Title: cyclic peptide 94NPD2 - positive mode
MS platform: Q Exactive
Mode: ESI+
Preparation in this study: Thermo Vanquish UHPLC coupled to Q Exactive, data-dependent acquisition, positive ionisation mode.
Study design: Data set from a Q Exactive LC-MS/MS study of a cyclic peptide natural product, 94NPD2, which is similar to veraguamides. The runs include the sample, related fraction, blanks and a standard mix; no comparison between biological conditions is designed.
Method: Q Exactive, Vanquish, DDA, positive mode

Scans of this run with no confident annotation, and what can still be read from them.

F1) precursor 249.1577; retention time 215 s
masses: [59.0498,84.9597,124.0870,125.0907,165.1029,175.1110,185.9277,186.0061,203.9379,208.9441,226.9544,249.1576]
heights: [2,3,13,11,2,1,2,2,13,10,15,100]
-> Ion formula probably C12H22N2NaO2+. Another ion of the same compound would help confirm this.

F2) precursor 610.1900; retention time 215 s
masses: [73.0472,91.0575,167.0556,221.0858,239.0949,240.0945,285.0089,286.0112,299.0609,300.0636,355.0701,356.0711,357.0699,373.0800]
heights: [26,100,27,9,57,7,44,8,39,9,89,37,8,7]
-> Reads as siloxane background ion. Confidence 0.95.

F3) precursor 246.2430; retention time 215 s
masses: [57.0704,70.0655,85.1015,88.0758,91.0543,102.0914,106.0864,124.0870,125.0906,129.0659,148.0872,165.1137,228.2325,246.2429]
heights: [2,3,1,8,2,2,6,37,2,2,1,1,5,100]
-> Composition C14H32NO2+; not identified further.

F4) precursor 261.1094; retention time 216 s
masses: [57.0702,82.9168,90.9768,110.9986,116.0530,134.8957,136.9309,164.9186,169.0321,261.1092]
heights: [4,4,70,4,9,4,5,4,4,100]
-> Ion formula probably C13H18NaO4+. Another ion of the same compound would help confirm this.

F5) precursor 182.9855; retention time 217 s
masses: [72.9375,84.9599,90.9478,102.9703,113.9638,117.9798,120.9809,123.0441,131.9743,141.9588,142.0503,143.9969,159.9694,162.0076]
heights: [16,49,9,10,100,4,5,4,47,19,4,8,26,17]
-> Reads as inorganic or metal-containing ion. Confidence 0.80.

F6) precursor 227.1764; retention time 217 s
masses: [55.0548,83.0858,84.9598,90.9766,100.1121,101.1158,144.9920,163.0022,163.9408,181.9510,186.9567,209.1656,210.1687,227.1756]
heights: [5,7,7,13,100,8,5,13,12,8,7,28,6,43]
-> C12H23N2O2+; most likely C12H22N2O2 as [M+H]+. No structure assigned. Confidence 0.88.
Candidates for C12H22N2O2 [M+H]+, with the chance of each: 0.44 1,8-diazacyclotetradecane-2,7-dione, O=C1CCCCC(=O)NCCCCCCN1; 0.56 other
Annotated peaks: m/z 55.0548 C4H7+; m/z 83.0858 C6H11+; m/z 100.1121 C6H14N+; m/z 209.1656 C12H21N2O+ (H2O lost); m/z 227.1756 precursor

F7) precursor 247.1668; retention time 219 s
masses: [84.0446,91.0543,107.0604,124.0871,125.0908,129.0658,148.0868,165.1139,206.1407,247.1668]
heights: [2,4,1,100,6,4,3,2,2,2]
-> Composition C12H19N6+; not identified further. This scan alone may not settle the call. Confidence 0.93.
Annotated peaks: m/z 91.0543 C7H7+; m/z 124.0871 C6H10N3+; m/z 247.1668 precursor

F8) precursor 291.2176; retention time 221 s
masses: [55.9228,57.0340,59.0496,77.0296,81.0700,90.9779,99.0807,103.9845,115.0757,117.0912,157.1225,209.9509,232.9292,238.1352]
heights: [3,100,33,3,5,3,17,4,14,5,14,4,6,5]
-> Tentatively C=CCOCC(C)OCC(C)OCC(C)OCC(C)O or a related isomer (C15H30O5, [M+H]+). Confidence 0.51.
Candidates for C15H30O5 [M+H]+, with the chance of each: 0.40 C=CCOCC(C)OCC(C)OCC(C)OCC(C)O; 0.18 2-[2-[2-(2-prop-2-enoxypropoxy)propoxy]propoxy]propan-1-ol, C=CCOC(C)COC(C)COC(C)COC(C)CO; 0.42 other
Annotated peaks: m/z 57.0340 C3H5O+; m/z 59.0496 C3H7O+; m/z 81.0700 C6H9+; m/z 99.0807 C6H11O+; m/z 115.0757 C6H11O2+; m/z 117.0912 C6H13O2+; m/z 157.1225 C9H17O2+
